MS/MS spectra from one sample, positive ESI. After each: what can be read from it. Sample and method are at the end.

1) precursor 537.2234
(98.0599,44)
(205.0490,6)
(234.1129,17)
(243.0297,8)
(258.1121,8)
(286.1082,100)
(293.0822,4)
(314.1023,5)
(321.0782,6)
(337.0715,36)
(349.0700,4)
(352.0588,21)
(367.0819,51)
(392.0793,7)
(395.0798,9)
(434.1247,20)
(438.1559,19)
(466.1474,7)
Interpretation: Best ion formula, uncertain: C29H33N2O8+. It comes off at 403 s.
Peak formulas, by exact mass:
- 98.0599 C5H8NO+
- 205.0490 C11H9O4+
- 234.1129 C13H16NO3+
- 258.1121 C15H16NO3+
- 286.1082 C16H16NO4+
- 314.1023 C17H16NO5+
- 337.0715 C19H13O6+
- 352.0588 C19H12O7+•
- 367.0819 C20H15O7+
- 434.1247 C24H20NO7+
- 438.1559 C24H24NO7+

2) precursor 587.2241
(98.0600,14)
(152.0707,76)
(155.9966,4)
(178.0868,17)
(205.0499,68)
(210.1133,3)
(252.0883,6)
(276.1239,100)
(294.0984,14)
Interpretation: Low-mass fragments fit 152.0707 C8H10NO2+, 98.0600 C5H8NO+. It comes off at 405 s.

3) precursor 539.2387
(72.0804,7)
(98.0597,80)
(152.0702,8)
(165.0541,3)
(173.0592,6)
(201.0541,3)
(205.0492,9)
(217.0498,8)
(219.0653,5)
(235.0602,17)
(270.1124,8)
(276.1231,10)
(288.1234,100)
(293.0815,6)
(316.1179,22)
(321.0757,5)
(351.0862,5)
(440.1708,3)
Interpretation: C29H35N2O8+; most likely C29H34N2O8 as [M+H]+. No structure assigned. It comes off at 408 s.
Peak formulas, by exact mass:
- 72.0804 C4H10N+
- 98.0597 C5H8NO+
- 152.0702 C8H10NO2+
- 173.0592 C11H9O2+
- 205.0492 C11H9O4+
- 217.0498 C12H9O4+
- 219.0653 C12H11O4+
- 235.0602 C12H11O5+
- 270.1124 C16H16NO3+
- 276.1231 C15H18NO4+
- 288.1234 C16H18NO4+
- 293.0815 C18H13O4+
- 316.1179 C17H18NO5+
- 321.0757 C19H13O5+
- 351.0862 C20H15O6+

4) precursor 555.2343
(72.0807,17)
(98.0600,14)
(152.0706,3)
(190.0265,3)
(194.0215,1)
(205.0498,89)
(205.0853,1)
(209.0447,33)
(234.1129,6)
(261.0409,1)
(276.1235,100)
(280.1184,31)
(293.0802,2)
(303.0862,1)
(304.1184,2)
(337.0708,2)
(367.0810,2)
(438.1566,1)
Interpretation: Low-mass fragments fit 98.0600 C5H8NO+, 72.0807 C4H10N+. Formula candidates: C29H35N2O9+ 0.41. It comes off at 411 s.

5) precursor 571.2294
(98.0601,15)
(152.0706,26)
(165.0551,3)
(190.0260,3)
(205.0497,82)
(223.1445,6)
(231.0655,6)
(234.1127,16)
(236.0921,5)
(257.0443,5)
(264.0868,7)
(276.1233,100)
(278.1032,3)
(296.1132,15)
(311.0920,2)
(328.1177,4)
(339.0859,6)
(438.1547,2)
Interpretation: C29H35N2O10+; most likely C29H34N2O10 as [M+H]+. No structure assigned. Class: Benzodioxoles. It comes off at 411 s.
Peak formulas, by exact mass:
- 98.0601 C5H8NO+
- 152.0706 C8H10NO2+
- 205.0497 C11H9O4+
- 223.1445 C12H19N2O2+
- 231.0655 C13H11O4+
- 234.1127 C13H16NO3+
- 236.0921 C12H14NO4+
- 257.0443 C14H9O5+
- 264.0868 C13H14NO5+
- 276.1233 C15H18NO4+
- 296.1132 C14H18NO6+
- 339.0859 C19H15O6+

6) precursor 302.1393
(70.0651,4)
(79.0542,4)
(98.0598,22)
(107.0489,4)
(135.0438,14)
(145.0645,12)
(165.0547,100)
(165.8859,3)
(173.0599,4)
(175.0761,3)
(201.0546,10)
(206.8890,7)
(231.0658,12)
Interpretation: Tentatively COc1cc2c(cc1C=CC=CC(=O)N1CCCC1)OCO2 or a related isomer (C17H19NO4, [M+H]+). Class: Benzodioxoles. It comes off at 412 s.
Ranked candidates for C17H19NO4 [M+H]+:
- COc1cc2c(cc1C=CC=CC(=O)N1CCCC1)OCO2, p=0.27
- none of these, p=0.73
Peak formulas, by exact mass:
- 98.0598 C5H8NO+
- 107.0489 C7H7O+
- 135.0438 C8H7O2+
- 145.0645 C10H9O+
- 165.0547 C9H9O3+
- 201.0546 C12H9O3+
- 231.0658 C13H11O4+

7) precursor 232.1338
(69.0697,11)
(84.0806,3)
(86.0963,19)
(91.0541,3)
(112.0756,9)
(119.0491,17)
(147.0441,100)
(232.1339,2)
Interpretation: [M+H]+ of C14H17NO2; best candidate, uncertain: 3-(4-hydroxyphenyl)-1-piperidin-1-ylprop-2-en-1-one, O=C(C=Cc1ccc(O)cc1)N1CCCCC1. Class: Cinnamic acids and derivatives. It comes off at 415 s.
Ranked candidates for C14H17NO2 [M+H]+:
- 3-(4-hydroxyphenyl)-1-piperidin-1-ylprop-2-en-1-one, O=C(C=Cc1ccc(O)cc1)N1CCCCC1, p=0.57
- none of these, p=0.43
Peak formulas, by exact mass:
- 69.0697 C5H9+
- 86.0963 C5H12N+
- 112.0756 C6H10NO+
- 119.0491 C8H7O+
- 147.0441 C9H7O2+
- 232.1339 precursor

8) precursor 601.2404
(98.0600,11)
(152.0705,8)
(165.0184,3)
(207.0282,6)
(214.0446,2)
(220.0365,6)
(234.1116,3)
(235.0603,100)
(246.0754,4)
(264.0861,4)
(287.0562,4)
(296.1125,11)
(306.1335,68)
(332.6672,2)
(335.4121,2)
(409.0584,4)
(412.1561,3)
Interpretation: Low-mass fragments fit 152.0705 C8H10NO2+, 98.0600 C5H8NO+. It comes off at 415 s.

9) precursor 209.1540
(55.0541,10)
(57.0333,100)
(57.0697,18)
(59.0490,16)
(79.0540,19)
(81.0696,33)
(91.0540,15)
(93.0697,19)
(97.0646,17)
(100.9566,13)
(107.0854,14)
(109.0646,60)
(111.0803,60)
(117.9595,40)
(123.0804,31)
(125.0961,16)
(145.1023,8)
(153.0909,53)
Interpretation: C13H21O2+; most likely C13H20O2 as [M+H]+. No structure assigned. It comes off at 416 s.
Peak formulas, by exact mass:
- 55.0541 C4H7+
- 57.0333 C3H5O+
- 57.0697 C4H9+
- 59.0490 C3H7O+
- 79.0540 C6H7+
- 81.0696 C6H9+
- 91.0540 C7H7+
- 93.0697 C7H9+
- 97.0646 C6H9O+
- 107.0854 C8H11+
- 109.0646 C7H9O+
- 111.0803 C7H11O+
- 123.0804 C8H11O+
- 125.0961 C8H13O+
- 153.0909 C9H13O2+

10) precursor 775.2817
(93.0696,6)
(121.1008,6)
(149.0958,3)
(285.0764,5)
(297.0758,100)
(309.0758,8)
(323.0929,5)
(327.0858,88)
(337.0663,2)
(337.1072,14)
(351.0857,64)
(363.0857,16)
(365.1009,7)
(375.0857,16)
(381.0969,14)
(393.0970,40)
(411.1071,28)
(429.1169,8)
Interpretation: Low-mass fragments fit 121.1008 C9H13+, 93.0696 C7H9+. It comes off at 421 s.

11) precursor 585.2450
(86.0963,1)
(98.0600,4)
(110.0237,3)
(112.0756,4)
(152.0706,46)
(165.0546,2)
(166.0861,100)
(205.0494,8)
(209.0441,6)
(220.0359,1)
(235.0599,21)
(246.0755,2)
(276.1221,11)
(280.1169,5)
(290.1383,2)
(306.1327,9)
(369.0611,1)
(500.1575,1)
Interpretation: Low-mass fragments fit 152.0706 C8H10NO2+. Formula candidates: C30H37N2O10+ 0.31. It comes off at 423 s.

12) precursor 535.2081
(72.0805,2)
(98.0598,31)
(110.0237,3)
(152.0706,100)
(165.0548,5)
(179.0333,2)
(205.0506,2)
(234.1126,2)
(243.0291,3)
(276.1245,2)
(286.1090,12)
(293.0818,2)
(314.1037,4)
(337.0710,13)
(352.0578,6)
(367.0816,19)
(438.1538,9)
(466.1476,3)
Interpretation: Low-mass fragments fit 152.0706 C8H10NO2+, 98.0598 C5H8NO+. Formula candidates: C29H31N2O8+ 0.35. It comes off at 430 s.

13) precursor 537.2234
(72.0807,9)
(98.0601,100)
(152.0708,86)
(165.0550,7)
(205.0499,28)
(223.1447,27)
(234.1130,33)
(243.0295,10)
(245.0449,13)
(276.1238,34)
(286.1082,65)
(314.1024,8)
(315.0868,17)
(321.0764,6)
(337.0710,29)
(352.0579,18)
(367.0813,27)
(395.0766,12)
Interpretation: Low-mass fragments fit 152.0708 C8H10NO2+, 98.0601 C5H8NO+, 72.0807 C4H10N+. Formula candidates: C29H33N2O8+ 0.33. It comes off at 433 s.

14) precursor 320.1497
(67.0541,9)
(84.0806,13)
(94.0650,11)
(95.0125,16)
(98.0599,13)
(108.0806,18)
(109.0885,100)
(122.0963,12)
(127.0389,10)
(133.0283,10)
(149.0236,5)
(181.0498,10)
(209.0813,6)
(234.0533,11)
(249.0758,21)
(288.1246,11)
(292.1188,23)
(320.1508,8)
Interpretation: Best ion formula, uncertain: C17H22NO5+. It comes off at 434 s.
Peak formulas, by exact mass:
- 67.0541 C5H7+
- 84.0806 C5H10N+
- 94.0650 C6H8N+
- 95.0125 C5H3O2+
- 98.0599 C5H8NO+
- 108.0806 C7H10N+
- 122.0963 C8H12N+
- 127.0389 C6H7O3+
- 133.0283 C8H5O2+
- 149.0236 C8H5O3+
- 181.0498 C9H9O4+
- 209.0813 C11H13O4+
- 249.0758 C13H13O5+
- 292.1188 C15H18NO5+
- 320.1508 precursor

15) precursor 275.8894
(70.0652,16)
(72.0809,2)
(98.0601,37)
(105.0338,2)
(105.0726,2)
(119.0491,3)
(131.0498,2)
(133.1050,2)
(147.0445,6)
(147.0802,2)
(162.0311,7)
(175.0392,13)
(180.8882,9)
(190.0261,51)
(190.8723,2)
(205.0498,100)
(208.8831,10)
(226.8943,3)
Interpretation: Low-mass fragments fit 70.0652 C4H8N+. It comes off at 434 s.

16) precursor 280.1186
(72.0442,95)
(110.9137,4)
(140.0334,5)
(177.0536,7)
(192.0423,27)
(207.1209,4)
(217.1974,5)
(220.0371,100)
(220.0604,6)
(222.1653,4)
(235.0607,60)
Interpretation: Precursor loses C2H7N to 235.0607. Formula candidates: C14H18NO5+ 0.88. If right, neutral C14H17NO5, [M+H]+. If C14H18NO5+: assigned ions: 235.0607 C12H11O5+, 220.0604 C11H10NO4+, 177.0536 C10H9O3+, 140.0334 C6H6NO3+, 72.0442 C3H6NO+. It comes off at 435 s.

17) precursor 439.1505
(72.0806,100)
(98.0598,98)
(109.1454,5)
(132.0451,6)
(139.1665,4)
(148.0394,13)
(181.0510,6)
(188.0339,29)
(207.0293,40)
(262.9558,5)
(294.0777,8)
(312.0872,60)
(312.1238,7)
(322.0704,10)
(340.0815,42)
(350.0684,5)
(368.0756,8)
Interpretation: Best ion formula, uncertain: C23H23N2O7+. It comes off at 436 s.
Peak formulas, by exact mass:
- 72.0806 C4H10N+
- 98.0598 C5H8NO+
- 132.0451 C8H6NO+
- 148.0394 C8H6NO2+
- 188.0339 C10H6NO3+
- 207.0293 C10H7O5+
- 312.0872 C17H14NO5+
- 312.1238 C18H18NO4+
- 322.0704 C18H12NO5+
- 340.0815 C18H14NO6+
- 368.0756 C19H14NO7+

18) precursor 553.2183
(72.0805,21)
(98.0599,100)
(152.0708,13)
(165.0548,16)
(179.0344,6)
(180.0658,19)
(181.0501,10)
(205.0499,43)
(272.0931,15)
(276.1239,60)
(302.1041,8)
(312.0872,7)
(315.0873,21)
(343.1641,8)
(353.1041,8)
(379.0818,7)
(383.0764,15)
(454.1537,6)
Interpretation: Best ion formula, uncertain: C29H33N2O9+. Another ion of the same compound would help confirm this. It comes off at 436 s.
Peak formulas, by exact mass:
- 72.0805 C4H10N+
- 98.0599 C5H8NO+
- 152.0708 C8H10NO2+
- 165.0548 C9H9O3+
- 179.0344 C9H7O4+
- 180.0658 C9H10NO3+
- 181.0501 C9H9O4+
- 205.0499 C11H9O4+
- 276.1239 C15H18NO4+
- 312.0872 C17H14NO5+
- 315.0873 C17H15O6+
- 343.1641 C19H23N2O4+
- 379.0818 C21H15O7+
- 383.0764 C20H15O8+

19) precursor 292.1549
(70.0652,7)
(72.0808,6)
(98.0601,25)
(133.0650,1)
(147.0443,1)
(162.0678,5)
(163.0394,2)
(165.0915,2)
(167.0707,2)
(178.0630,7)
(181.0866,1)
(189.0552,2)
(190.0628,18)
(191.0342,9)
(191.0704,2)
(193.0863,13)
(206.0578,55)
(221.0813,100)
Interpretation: Tentatively 1-pyrrolidin-1-yl-3-(3,4,5-trimethoxyphenyl)prop-2-en-1-one, COc1cc(C=CC(=O)N2CCCC2)cc(OC)c1OC or a related isomer (C16H21NO4, [M+H]+). Class: Cinnamic acids and derivatives. It comes off at 439 s.
Ranked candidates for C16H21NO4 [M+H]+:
- 1-pyrrolidin-1-yl-3-(3,4,5-trimethoxyphenyl)prop-2-en-1-one, COc1cc(C=CC(=O)N2CCCC2)cc(OC)c1OC, p=0.44
- none of these, p=0.56
Peak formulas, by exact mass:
- 70.0652 C4H8N+
- 72.0808 C4H10N+
- 98.0601 C5H8NO+
- 190.0628 C11H10O3+•
- 191.0342 C10H7O4+
- 193.0863 C11H13O3+
- 206.0578 C11H10O4+•
- 221.0813 C12H13O4+

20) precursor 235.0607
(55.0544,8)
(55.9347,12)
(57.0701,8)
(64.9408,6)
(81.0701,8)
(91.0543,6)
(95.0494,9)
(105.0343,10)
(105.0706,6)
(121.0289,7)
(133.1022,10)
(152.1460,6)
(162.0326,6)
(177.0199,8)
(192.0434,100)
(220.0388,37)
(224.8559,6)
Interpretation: Ion formula C12H11O5+; adduct and structure open. This scan alone may not settle the call. It comes off at 442 s.

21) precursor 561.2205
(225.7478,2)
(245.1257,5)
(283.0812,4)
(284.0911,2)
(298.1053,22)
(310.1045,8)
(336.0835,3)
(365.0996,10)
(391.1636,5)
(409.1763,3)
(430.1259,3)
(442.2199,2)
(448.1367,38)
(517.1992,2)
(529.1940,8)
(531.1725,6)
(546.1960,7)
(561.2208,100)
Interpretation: Best ion formula, uncertain: C29H34N2NaO8+. It comes off at 443 s.
Peak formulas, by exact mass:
- 245.1257 C12H18N2NaO2+
- 283.0812 C13H15O7+
- 284.0911 C16H14NO4+
- 298.1053 C15H17NNaO4+
- 310.1045 C16H17NNaO4+
- 336.0835 C17H15NNaO5+
- 365.0996 C19H18NaO6+
- 430.1259 C23H21NNaO6+
- 448.1367 C23H23NNaO7+
- 529.1940 C28H30N2NaO7+
- 531.1725 C27H28N2NaO8+
- 546.1960 C28H31N2NaO8+•
- 561.2208 precursor

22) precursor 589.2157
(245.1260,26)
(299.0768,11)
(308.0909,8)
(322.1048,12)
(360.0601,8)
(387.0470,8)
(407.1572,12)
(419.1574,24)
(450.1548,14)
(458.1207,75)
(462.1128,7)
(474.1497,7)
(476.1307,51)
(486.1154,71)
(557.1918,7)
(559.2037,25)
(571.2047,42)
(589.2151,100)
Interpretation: Precursor loses H2O to 571.2047, CH2O to 559.2037. Formula candidates: C27H33N4O11+ 0.08. It comes off at 444 s.

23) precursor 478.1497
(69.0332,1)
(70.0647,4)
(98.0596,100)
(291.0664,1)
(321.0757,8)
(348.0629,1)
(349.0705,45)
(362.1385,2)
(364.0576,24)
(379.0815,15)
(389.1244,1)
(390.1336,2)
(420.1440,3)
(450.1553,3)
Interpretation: Formula candidates: C26H24NO8+ 0.81. If C26H24NO8+: fragment formulas: 379.0815 C21H15O7+, 349.0705 C20H13O6+, 321.0757 C19H13O5+, 98.0596 C5H8NO+. It comes off at 444 s.

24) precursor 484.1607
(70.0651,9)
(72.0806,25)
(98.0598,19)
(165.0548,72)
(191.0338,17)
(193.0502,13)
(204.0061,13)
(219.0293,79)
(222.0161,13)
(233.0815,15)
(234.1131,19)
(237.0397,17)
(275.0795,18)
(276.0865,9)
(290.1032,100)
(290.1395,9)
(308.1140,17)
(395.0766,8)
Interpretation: Best ion formula, uncertain: C25H26NO9+. It comes off at 445 s.
Peak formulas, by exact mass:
- 70.0651 C4H8N+
- 72.0806 C4H10N+
- 98.0598 C5H8NO+
- 165.0548 C9H9O3+
- 191.0338 C10H7O4+
- 193.0502 C10H9O4+
- 219.0293 C11H7O5+
- 222.0161 C10H6O6+•
- 233.0815 C13H13O4+
- 234.1131 C13H16NO3+
- 237.0397 C11H9O6+
- 275.0795 C14H13NO5+•
- 276.0865 C14H14NO5+
- 290.1032 C15H16NO5+
- 290.1395 C16H20NO4+
- 395.0766 C21H15O8+

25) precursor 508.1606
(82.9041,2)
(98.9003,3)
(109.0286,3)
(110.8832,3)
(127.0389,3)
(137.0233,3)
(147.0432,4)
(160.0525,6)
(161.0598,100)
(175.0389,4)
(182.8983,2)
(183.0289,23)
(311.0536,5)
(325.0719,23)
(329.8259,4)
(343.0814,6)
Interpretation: Formula candidates: C27H26NO9+ 0.82. If C27H26NO9+: assigned ions: 343.0814 C18H15O7+, 311.0536 C17H11O6+, 183.0289 C8H7O5+, 161.0598 C10H9O2+. It comes off at 447 s.

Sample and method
Sample origin: Piper
Acquired on: Orbitrap ID-X
Preparation in this study: Leaf tissue extracted with ethanol/water (75:25); LC-HRMS on Orbitrap ID-X, dd-MS2 acquisition, 1 uL injection.
Extract: ethanol/water 75:25
Method: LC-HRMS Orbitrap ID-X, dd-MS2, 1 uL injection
Material: leaf
Dataset: Piper Plants LC-HRMS Screening
Keywords: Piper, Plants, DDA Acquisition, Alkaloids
